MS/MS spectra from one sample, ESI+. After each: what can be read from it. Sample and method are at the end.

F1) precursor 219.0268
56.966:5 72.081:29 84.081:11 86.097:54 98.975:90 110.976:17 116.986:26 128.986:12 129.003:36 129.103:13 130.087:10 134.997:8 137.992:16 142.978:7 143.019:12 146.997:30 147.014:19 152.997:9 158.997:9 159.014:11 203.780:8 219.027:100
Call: Unknown. Retention 15 s.

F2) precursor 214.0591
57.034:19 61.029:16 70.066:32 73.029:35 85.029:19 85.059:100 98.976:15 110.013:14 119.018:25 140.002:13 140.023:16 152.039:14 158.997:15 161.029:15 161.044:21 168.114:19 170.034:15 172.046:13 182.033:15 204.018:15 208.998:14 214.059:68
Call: Ion formula C6H13KN3O3+; adduct and structure open. Another ion of the same compound would help confirm this. Retention 16 s.

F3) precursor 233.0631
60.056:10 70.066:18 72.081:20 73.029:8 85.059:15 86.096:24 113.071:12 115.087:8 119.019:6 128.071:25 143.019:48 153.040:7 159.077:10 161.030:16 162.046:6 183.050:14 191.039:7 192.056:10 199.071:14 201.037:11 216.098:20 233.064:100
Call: Precursor loses CH4O to 201.037. Fragments with one fitting formula: 159.077 C6H11N2O3+, 128.071 C6H10NO2+, 113.071 C5H9N2O+, 73.029 C3H5O2+, 70.066 C4H8N+. Retention 17 s.

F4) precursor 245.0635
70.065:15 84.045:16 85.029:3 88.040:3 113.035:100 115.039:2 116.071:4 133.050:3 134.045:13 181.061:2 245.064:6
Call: Formula candidates: C6H9N6O5+ 0.09. Fragments with one fitting formula: 113.035 C4H5N2O2+, 84.045 C4H6NO+, 70.065 C4H8N+. Retention 20 s.

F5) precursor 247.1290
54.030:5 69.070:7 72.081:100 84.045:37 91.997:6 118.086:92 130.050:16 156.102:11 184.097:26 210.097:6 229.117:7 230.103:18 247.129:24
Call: Likely gamma-glutamylvaline, CC(C)C(NC(=O)CCC(N)C(=O)O)C(=O)O (C10H18N2O5, [M+H]+). Class: Carboxylic acids and derivatives. Retention 25 s.
Ranked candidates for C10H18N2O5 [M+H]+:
- gamma-glutamylvaline, CC(C)C(NC(=O)CCC(N)C(=O)O)C(=O)O (0.70)
- 2-amino-5-[[(1S)-1-carboxybutyl]amino]-5-oxopentanoic acid, CCCC(NC(=O)CCC(N)C(=O)O)C(=O)O (0.04)
- something else (0.26)
Peaks:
- 247.129 C10H19N2O5+ (precursor)
- 230.103 C10H16NO5+
- 184.097 C9H14NO3+
- 156.102 C8H14NO2+
- 130.050 C5H8NO3+
- 118.086 C5H12NO2+
- 91.997 CH2NO4+
- 84.045 C4H6NO+
- 72.081 C4H10N+ valine immonium
- 69.070 C5H9+

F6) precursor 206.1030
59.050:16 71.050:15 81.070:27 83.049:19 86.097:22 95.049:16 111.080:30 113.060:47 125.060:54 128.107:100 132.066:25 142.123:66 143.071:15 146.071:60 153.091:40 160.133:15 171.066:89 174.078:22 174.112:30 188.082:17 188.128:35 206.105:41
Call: Ion formula probably C8H16NO5+. The call may need more than this one scan. Retention 27 s.
Peaks:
- 171.066 C8H11O4+
- 143.071 C7H11O3+
- 125.060 C7H9O2+
- 113.060 C6H9O2+
- 111.080 C7H11O+
- 95.049 C6H7O+
- 83.049 C5H7O+
- 81.070 C6H9+
- 71.050 C4H7O+
- 59.050 C3H7O+

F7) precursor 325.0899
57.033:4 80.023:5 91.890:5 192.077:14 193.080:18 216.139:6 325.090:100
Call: Ion formula C13H18NaO8+; adduct and structure open. Another ion of the same compound would help confirm this. Retention 28 s.

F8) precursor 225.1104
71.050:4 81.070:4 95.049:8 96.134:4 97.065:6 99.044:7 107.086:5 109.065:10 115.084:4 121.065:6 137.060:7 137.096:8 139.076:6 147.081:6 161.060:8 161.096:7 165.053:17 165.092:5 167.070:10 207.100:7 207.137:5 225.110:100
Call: Ion formula probably C10H18NaO4+. This scan alone may not settle the call. Retention 29 s.
Peaks:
- 225.110 C10H18NaO4+ (precursor)
- 207.100 C10H16NaO3+
- 165.092 C10H13O2+
- 165.053 C7H10NaO3+
- 147.081 C10H11O+
- 139.076 C8H11O2+
- 137.096 C9H13O+
- 137.060 C8H9O2+
- 121.065 C8H9O+
- 109.065 C7H9O+
- 107.086 C8H11+
- 99.044 C5H7O2+
- 97.065 C6H9O+
- 95.049 C6H7O+
- 81.070 C6H9+
- 71.050 C4H7O+

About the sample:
Organism or sample type: Homo sapiens
Mass spectrometer: Q Exactive
Material: skin swab
Data set: Pharm vs Control Skin study
Repository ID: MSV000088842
